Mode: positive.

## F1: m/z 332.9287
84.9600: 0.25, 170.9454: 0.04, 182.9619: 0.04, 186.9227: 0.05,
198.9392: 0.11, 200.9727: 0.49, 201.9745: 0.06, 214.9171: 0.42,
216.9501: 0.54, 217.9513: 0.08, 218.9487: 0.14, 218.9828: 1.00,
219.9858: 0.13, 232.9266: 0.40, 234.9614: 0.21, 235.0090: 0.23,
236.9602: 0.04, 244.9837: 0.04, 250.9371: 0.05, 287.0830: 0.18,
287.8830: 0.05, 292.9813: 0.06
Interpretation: Likely inorganic or metal-containing ion. Confidence 0.65. It comes off at 69 s.

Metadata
The study covers: Bacteria, Fungi
Acquired on: Q Exactive Plus
Study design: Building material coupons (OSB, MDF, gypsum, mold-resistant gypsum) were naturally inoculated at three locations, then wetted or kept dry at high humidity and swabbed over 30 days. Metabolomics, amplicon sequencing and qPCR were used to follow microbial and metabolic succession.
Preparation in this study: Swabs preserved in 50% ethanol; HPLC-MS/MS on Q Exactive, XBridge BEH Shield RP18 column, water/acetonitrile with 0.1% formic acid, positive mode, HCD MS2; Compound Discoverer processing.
Material: building material coupon swab
Setting: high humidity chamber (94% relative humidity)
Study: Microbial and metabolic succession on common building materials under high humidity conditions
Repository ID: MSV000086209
